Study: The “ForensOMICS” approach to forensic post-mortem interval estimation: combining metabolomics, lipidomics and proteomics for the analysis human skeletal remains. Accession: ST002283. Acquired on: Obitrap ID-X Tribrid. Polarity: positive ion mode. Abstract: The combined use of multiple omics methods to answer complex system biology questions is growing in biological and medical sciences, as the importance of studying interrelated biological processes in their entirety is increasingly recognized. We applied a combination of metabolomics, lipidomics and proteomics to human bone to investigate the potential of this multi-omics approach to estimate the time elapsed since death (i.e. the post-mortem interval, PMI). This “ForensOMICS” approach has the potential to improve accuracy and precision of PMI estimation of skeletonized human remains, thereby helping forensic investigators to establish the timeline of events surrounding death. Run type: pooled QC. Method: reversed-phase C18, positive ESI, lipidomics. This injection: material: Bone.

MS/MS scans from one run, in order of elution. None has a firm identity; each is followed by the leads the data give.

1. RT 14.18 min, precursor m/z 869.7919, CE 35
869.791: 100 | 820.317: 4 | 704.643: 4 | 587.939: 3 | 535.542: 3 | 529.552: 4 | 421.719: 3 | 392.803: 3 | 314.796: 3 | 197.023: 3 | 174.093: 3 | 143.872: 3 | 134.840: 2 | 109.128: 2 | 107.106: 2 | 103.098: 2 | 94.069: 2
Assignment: Ion formula C55H106NaO5+; adduct and structure open. Another ion of the same compound would help confirm this.

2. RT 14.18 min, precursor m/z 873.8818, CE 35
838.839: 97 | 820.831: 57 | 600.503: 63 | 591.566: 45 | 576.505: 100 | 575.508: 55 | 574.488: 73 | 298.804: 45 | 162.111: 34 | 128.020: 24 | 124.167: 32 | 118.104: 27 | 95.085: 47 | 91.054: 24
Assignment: By mass alone: 95.085 C7H11+, 91.054 C7H7+. Often a marker: 91.054 (benzyl or tropylium); isomers are possible. The spectrum may be mixed.

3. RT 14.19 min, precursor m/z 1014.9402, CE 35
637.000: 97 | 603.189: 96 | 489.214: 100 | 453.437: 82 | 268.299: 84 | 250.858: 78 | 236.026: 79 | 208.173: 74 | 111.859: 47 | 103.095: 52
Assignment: Ion formula probably C65H124NO6+.

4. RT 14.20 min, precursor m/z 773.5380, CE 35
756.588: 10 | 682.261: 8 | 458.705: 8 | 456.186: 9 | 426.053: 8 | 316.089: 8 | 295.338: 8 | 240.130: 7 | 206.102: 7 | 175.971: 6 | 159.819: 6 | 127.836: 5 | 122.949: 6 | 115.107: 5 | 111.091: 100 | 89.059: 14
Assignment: By mass alone: 111.091 C6H11N2+, 89.059 C4H9O2+.

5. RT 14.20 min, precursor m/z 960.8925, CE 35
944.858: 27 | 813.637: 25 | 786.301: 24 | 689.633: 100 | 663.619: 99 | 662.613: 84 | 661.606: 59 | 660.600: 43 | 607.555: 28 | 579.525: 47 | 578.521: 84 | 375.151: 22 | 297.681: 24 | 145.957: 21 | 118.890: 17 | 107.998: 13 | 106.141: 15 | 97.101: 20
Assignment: Ion formula C61H118NO6+; adduct and structure open.

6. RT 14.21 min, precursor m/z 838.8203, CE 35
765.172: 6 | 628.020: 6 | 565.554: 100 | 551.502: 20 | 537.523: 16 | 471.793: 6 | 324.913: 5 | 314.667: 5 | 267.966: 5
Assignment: Ion formula probably C53H108NO5+.
Fragment ions: m/z 565.554 C37H73O3+; m/z 537.523 C35H69O3+

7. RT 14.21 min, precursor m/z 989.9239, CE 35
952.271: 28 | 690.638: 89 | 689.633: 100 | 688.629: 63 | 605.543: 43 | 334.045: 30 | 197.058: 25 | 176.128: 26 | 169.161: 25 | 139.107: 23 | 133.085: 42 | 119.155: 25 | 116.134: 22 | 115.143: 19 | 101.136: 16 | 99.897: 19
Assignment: Ion formula probably C63H122NO6+. The selected precursor is its M+1 isotope peak.

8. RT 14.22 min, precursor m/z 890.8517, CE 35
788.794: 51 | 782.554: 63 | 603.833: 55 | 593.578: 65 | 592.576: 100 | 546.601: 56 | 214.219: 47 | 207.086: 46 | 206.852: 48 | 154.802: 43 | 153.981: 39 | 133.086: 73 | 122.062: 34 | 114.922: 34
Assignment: Ion formula probably C57H112NO5+.

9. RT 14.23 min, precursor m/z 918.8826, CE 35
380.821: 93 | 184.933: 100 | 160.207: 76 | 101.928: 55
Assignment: Ion formula probably C59H116NO5+. This scan alone may not settle the call. Some main peaks are unassigned, so the spectrum may be mixed.

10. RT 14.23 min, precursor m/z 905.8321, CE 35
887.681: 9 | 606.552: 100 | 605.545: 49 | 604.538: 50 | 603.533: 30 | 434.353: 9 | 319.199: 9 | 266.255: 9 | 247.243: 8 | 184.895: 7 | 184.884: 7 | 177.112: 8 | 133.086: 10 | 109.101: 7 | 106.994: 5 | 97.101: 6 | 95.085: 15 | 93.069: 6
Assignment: Ion formula C57H110NO6+; adduct and structure open. The selected precursor is its M+1 isotope peak. The spectrum may be mixed.

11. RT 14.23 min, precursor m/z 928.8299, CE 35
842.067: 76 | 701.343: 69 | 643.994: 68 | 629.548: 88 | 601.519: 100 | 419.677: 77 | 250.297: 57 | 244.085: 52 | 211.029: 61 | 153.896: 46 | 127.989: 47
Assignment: Likely formula C59H106O6 ([M+NH4]+, ion C59H110NO6+). Some main peaks are unassigned, so the spectrum may be mixed.

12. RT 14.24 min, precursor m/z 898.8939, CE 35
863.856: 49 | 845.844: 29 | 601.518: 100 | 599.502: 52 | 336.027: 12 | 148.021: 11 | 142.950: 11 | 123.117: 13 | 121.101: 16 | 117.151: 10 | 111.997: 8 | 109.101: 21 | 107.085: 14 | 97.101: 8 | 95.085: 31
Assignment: Ion formula C60H116NO3+; adduct and structure open. This scan alone may not settle the call. Some main peaks are unassigned, so the spectrum may be mixed.

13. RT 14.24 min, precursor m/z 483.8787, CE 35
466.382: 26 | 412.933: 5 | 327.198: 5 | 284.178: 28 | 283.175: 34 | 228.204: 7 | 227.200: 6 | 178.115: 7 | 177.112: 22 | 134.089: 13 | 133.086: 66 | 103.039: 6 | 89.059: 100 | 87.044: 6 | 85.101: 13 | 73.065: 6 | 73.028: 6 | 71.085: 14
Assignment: By mass alone: 133.086 C6H13O3+, 103.039 C4H7O3+, 89.059 C4H9O2+, 87.044 C4H7O2+, 85.101 C6H13+, 73.065 C4H9O+, 73.028 C3H5O2+, 71.085 C5H11+. Often a marker: 133.086 (polyethylene glycol unit), 89.059 (polyethylene glycol unit); isomers are possible. The spectrum may be mixed.

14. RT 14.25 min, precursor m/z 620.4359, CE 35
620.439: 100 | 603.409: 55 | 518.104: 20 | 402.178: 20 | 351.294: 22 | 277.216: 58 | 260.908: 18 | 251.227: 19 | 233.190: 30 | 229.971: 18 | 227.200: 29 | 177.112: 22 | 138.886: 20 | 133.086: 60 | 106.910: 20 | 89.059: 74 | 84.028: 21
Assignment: Neutral losses: NH3 to 603.409. By mass alone: 133.086 C6H13O3+, 89.059 C4H9O2+. Often a marker: 133.086 (polyethylene glycol unit), 89.059 (polyethylene glycol unit); isomers are possible.

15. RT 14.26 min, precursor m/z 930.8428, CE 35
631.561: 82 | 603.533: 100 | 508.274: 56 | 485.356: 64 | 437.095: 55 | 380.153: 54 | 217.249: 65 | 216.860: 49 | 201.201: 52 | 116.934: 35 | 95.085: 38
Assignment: Ion formula C59H112NO6+; adduct and structure open. This scan alone may not settle the call.

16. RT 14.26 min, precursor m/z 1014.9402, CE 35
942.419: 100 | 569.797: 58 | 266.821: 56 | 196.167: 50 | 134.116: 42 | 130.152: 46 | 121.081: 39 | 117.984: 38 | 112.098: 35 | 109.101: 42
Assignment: Ion formula probably C65H124NO6+. Some main peaks are unassigned, so the spectrum may be mixed.

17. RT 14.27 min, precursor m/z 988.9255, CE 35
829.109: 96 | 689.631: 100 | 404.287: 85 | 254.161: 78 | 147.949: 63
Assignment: Ion formula probably C63H122NO6+. Some main peaks are unassigned, so the spectrum may be mixed.

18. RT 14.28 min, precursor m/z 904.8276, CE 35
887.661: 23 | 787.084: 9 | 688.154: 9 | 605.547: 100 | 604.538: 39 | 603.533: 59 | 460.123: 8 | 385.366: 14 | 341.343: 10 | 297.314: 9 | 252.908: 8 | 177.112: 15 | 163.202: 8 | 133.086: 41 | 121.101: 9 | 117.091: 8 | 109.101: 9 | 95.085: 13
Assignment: Likely formula C57H106O6 ([M+NH4]+, ion C57H110NO6+). Likely class: Glycerolipids. Estimated probability 0.88. The spectrum may be mixed.
Fragment ions: m/z 605.547 C39H73O4+; m/z 603.533 C39H71O4+; m/z 385.366 C24H49O3+; m/z 297.314 C20H41O+; m/z 121.101 C9H13+; m/z 117.091 C6H13O2+; m/z 109.101 C8H13+; m/z 95.085 C7H11+

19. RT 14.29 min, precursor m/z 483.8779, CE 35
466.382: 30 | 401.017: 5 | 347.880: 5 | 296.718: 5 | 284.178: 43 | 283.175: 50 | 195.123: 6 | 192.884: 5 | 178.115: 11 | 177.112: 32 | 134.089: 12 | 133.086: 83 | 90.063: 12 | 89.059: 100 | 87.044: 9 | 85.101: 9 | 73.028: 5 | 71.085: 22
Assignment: By mass alone: 133.086 C6H13O3+, 89.059 C4H9O2+, 87.044 C4H7O2+, 85.101 C6H13+, 71.085 C5H11+. Often a marker: 133.086 (polyethylene glycol unit), 89.059 (polyethylene glycol unit); isomers are possible. The spectrum may be mixed.

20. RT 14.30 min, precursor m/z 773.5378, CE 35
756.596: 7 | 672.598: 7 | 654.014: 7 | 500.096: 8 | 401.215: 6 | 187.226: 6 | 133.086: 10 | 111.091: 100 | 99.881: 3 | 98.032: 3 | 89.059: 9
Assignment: By mass alone: 133.086 C6H13O3+, 111.091 C6H11N2+, 89.059 C4H9O2+. The spectrum may be mixed.

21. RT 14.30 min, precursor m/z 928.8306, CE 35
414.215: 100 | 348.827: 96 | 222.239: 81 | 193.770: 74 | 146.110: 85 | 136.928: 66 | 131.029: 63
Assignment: Ion formula probably C59H110NO6+. Some main peaks are unassigned, so the spectrum may be mixed.

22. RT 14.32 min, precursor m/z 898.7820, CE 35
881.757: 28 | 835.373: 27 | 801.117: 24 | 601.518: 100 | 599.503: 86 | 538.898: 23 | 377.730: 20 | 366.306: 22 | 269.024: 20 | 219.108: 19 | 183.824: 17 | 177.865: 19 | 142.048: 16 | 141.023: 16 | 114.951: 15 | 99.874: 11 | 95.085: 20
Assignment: Ion formula probably C57H104NO6+.

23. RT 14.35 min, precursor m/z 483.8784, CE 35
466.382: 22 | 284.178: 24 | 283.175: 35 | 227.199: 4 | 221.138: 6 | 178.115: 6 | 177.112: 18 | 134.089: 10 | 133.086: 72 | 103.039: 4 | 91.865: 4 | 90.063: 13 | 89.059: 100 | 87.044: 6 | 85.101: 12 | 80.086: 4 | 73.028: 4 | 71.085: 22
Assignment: By mass alone: 133.086 C6H13O3+, 89.059 C4H9O2+, 87.044 C4H7O2+, 85.101 C6H13+, 71.085 C5H11+. Often a marker: 133.086 (polyethylene glycol unit), 89.059 (polyethylene glycol unit); isomers are possible. The spectrum may be mixed.

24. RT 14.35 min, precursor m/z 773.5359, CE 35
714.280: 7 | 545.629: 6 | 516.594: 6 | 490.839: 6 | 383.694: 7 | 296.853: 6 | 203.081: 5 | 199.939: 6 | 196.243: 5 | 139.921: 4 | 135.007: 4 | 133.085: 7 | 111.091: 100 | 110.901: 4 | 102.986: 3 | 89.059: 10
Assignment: By mass alone: 133.085 C6H13O3+, 111.091 C6H11N2+, 89.059 C4H9O2+. The spectrum may be mixed.

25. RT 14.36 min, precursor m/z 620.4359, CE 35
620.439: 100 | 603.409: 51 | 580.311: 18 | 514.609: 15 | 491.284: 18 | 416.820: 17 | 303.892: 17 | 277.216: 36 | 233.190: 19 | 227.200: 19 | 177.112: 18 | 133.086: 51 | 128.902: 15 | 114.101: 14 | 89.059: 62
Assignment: Neutral losses: NH3 to 603.409. By mass alone: 133.086 C6H13O3+, 89.059 C4H9O2+. Often a marker: 133.086 (polyethylene glycol unit), 89.059 (polyethylene glycol unit); isomers are possible.
